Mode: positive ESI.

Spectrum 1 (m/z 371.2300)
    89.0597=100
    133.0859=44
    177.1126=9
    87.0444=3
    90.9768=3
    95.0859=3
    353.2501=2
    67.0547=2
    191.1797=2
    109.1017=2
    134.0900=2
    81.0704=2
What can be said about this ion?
Fragments with one fitting formula: 133.0859 C6H13O3+, 89.0597 C4H9O2+. tR 307 s.

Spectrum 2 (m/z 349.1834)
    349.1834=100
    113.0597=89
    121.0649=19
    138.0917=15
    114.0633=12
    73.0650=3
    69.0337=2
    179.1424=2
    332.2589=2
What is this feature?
[M+Na]+ of C14H30O8; best candidate, uncertain: heptaethylene glycol, OCCOCCOCCOCCOCCOCCOCCO. This ion alone may not settle the call. tR 308 s.

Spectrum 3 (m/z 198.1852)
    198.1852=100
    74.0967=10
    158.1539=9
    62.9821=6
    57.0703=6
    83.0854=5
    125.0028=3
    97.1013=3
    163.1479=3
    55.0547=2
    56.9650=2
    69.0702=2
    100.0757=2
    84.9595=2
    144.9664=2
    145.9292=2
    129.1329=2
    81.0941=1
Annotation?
Losses from the precursor: H2O + NH3 to 163.1479. C12H24NO+; most likely C12H23NO as [M+H]+. No structure assigned. tR 309 s.
Chance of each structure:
- Azacyclotridecan-2-one, O=C1CCCCCCCCCCCN1 as [M+H]+, p=0.13
- CCCCCC(O)CC(=O)NCC(C)C as [M+H-H2O]+ (in silico), p=0.03
- not listed, p=0.84

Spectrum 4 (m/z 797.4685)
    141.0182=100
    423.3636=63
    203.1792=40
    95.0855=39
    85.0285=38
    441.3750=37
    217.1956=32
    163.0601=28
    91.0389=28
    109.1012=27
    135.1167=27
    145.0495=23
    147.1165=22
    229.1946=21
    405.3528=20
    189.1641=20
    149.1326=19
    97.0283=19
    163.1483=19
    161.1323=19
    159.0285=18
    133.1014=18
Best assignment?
[M+H]+ of C42H68O14; a weak lead is Soyasaponin III, CC1(C)CC(O)C2(C)CCC3(C)C(=CCC4C5(C)CCC(OC6OC(C(=O)O)C(O)C(O)C6OC6OC(CO)C(O)C(O)C6O)C(C)(CO)C5CCC43C)C2C1 or something close to it. tR 311 s.
Chance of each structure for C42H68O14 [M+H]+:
- Soyasaponin III, CC1(C)CC(O)C2(C)CCC3(C)C(=CCC4C5(C)CCC(OC6OC(C(=O)O)C(O)C(O)C6OC6OC(CO)C(O)C(O)C6O)C(C)(CO)C5CCC43C)C2C1, p=0.29
- not listed, p=0.71

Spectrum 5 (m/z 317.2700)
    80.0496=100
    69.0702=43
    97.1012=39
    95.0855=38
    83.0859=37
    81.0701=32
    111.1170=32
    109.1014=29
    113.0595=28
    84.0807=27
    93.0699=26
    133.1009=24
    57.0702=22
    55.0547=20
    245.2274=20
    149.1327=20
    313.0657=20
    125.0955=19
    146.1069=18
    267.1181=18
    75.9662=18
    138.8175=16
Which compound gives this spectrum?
Fragments with one fitting formula: 97.1012 C7H13+, 80.0496 C5H6N+, 69.0702 C5H9+. Candidate ion formulas, none certain: C19H33N4+ (79% of fragment height). tR 311 s.

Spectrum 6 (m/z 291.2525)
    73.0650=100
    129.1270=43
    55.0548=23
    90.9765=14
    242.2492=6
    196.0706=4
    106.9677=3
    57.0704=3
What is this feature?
Peaks explained: 129.1270 C8H17O+, 73.0650 C4H9O+, 55.0548 C4H7+. Best ion formula, uncertain: C16H35O4+. tR 311 s.
Chance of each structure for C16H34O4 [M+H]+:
- 4-[4-(heptoxymethoxy)butoxy]butan-1-ol, CCCCCCCOCOCCCCOCCCCO, p=0.17
- CCCOCCC(C)(C)OCCC(C)(C)OCCOC, p=0.07
- Luperox 101, CC(C)(C)OOC(C)(C)CCC(C)(C)OOC(C)(C)C, p=0.06
- not listed, p=0.70

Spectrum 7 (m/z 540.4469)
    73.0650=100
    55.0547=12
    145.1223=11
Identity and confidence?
C28H62NO8+; most likely C28H58O8 as [M+NH4]+. No structure assigned. tR 313 s.
Chance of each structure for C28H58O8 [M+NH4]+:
- Poly THF n7, OCCCCOCCCCOCCCCOCCCCOCCCCOCCCCOCCCCO, p=0.48
- not listed, p=0.52

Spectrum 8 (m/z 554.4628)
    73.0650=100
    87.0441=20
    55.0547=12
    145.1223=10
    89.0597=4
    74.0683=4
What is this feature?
Fragments: 145.1223 C8H17O2+, 87.0441 C4H7O2+, 73.0650 C4H9O+, 55.0547 C4H7+. Best ion formula, uncertain: C29H64NO8+. tR 314 s.
Chance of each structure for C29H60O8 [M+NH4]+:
- CCCCCCCCCCCCCOCCOCCOCCOCCOCCOCCOCCOCC, p=0.11
- CCCCCCCCCCCCCCCOCCOCCOCCOCCOCCOCCOCCO, p=0.04
- not listed, p=0.85

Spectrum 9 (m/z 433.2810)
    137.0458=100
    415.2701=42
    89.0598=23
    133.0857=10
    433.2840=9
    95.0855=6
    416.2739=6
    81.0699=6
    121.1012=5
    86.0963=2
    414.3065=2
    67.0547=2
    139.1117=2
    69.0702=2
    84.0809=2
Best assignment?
Losses from the precursor: H2O to 415.2701. Best ion formula, uncertain: C23H37N4O4+. tR 314 s.

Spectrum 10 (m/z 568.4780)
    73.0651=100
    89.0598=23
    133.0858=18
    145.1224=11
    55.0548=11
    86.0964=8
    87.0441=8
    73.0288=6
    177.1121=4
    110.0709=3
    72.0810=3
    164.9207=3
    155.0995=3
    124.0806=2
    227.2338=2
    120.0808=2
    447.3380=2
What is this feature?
Best ion formula, uncertain: C30H66NO8+. tR 314 s.
Chance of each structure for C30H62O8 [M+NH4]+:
- CCCCCCCCCCCCCCCCOCCOCCOCCOCCOCCOCCOCCO, p=0.29
- CCCCCCCCCCOCCOCCOCCOCCOCCOCCOCCOCCCCCC, p=0.04
- CCCCCCCCOCCOCCOCCOCCOCCOCCOCCOCCCCCCCC, p=0.04
- not listed, p=0.63

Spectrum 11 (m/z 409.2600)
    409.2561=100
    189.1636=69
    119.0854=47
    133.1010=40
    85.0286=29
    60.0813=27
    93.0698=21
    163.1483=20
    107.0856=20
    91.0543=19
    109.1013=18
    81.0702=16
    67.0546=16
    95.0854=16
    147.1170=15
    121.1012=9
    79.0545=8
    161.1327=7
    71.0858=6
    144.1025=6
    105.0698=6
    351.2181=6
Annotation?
Fragments with one fitting formula: 133.1010 C10H13+, 119.0854 C9H11+, 85.0286 C4H5O2+. Candidate ion formulas, none certain: C24H33N4O2+ (100% of fragment height). Top candidate: [M+H]+ of C24H32N4O2. tR 315 s.

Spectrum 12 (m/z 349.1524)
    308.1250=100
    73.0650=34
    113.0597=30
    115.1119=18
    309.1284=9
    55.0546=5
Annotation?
Fragments with one fitting formula: 115.1119 C7H15O+, 113.0597 C6H9O2+, 73.0650 C4H9O+. Candidate ion formulas, none certain: C14H26N2O6P+ (81% of fragment height). tR 318 s.

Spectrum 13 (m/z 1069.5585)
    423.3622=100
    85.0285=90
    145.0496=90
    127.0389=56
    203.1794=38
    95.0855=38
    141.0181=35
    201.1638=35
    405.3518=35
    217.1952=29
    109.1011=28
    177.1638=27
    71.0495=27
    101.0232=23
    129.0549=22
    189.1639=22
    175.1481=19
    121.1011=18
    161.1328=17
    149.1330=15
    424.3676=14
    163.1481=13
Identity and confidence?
Likely Soyasaponin bg, CC1=C(O)C(=O)CC(OC2CC(C)(C)CC3C4=CCC5C6(C)CCC(OC7OC(C(=O)O)C(O)C(O)C7OC7OC(CO)C(O)C(O)C7OC7OC(C)C(O)C(O)C7O)C(C)(CO)C6CCC5(C)C4(C)CCC23C)O1 or a close isomer (C54H84O21, [M+H]+). tR 323 s.
Chance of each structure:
- Soyasaponin bg, CC1=C(O)C(=O)CC(OC2CC(C)(C)CC3C4=CCC5C6(C)CCC(OC7OC(C(=O)O)C(O)C(O)C7OC7OC(CO)C(O)C(O)C7OC7OC(C)C(O)C(O)C7O)C(C)(CO)C6CCC5(C)C4(C)CCC23C)O1 as [M+H]+, p=0.21
- Primulic acid, CC1OC(OC2C(OC3CCC4(C)C(CCC5(C)C4CC=C4C6CC(C)(C)CCC6(CO)C(O)CC45C)C3(C)C)OC(C(=O)O)C(OC3OC(COC4OC(CO)C(O)C(O)C4O)C(O)C(O)C3O)C2O)C(O)C(O)C1O as [M+H-2H2O]+, p=0.03
- not listed, p=0.76

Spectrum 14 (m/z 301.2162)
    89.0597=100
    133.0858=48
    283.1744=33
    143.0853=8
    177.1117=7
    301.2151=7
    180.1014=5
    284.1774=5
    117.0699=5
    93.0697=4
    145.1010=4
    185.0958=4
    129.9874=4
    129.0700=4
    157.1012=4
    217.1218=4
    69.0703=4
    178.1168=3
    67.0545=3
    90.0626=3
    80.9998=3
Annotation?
Best ion formula, uncertain: C20H29O2+. tR 326 s.

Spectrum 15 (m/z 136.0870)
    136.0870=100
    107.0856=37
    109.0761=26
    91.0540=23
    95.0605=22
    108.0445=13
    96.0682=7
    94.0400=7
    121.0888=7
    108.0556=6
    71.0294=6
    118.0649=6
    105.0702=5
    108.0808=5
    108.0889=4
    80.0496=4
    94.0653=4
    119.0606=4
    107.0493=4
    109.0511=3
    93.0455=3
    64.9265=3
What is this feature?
Losses from the precursor: NH3 to 119.0606, HCN to 109.0761, C2H4 to 108.0556, C3H6 to 94.0400. Best ion formula, uncertain: C7H10N3+. tR 329 s.

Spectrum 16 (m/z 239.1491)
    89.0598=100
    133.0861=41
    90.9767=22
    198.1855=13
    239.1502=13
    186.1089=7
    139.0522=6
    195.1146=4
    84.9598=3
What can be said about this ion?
[M+H]+ of C10H22O6; best candidate, uncertain: pentaethylene glycol, OCCOCCOCCOCCOCCO. The call may need more than this one scan. tR 335 s.
Chance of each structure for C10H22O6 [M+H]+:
- pentaethylene glycol, OCCOCCOCCOCCOCCO, p=0.52
- not listed, p=0.48

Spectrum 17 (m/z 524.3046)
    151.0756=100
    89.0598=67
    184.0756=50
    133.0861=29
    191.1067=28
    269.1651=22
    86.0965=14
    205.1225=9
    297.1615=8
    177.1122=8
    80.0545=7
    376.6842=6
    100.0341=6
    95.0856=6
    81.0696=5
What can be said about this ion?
Fragments with one fitting formula: 133.0861 C6H13O3+, 89.0598 C4H9O2+, 86.0965 C5H12N+. Candidate ion formulas, none certain: C28H46NO6S+ (85% of fragment height). tR 336 s.

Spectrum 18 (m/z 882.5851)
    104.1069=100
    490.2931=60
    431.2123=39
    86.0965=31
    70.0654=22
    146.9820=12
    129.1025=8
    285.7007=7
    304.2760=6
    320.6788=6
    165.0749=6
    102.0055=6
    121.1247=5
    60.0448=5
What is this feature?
Fragments with one fitting formula: 104.1069 C5H14NO+, 86.0965 C5H12N+, 70.0654 C4H8N+. tR 339 s.

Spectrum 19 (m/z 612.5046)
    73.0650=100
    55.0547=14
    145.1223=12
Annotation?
Fragments with one fitting formula: 145.1223 C8H17O2+, 73.0650 C4H9O+, 55.0547 C4H7+. tR 340 s.

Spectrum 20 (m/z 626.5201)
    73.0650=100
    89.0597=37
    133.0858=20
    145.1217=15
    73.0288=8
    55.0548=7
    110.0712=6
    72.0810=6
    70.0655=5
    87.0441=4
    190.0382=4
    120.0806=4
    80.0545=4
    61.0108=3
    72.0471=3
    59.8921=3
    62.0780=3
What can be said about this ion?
Fragment formulas: 145.1217 C8H17O2+, 73.0650 C4H9O+, 73.0288 C3H5O2+, 55.0548 C4H7+. Best ion formula, uncertain: C33H72NO9+. tR 341 s.
Chance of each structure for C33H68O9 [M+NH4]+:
- CCCCCCCCCCCCCCCCCOCCOCCOCCOCCOCCOCCOCCOCCO, p=0.10
- CCCCCCCCCCOCCOCCOCCOCCOCCOCCOCCOCCOCCCCCCC, p=0.04
- not listed, p=0.86

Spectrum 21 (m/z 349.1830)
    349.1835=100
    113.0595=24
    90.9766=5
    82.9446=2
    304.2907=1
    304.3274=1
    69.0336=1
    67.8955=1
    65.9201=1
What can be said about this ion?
[M+Na]+ of C14H30O8; best candidate, uncertain: heptaethylene glycol, OCCOCCOCCOCCOCCOCCOCCO. This ion alone may not settle the call. tR 343 s.

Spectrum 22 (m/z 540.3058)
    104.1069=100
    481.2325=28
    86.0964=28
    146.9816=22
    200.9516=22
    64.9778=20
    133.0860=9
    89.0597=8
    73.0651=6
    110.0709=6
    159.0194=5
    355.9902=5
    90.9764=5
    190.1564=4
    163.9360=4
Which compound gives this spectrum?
Losses from the precursor: C3H9N to 481.2325. C26H48NNaO7P+; most likely C26H48NO7P as [M+Na]+. No structure assigned. Class: Glycerophospholipids. A better scan would help confirm this. tR 344 s.

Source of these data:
Organism: Homo sapiens
Acquired on: Q Exactive
Preparation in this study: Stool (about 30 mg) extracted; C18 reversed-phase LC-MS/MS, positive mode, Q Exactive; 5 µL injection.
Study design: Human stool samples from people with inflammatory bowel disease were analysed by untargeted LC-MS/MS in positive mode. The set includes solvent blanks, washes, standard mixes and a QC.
Material: feces
Clinical group: inflammatory bowel disease
Method: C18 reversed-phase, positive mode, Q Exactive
Title: SEED - Hyperbaric
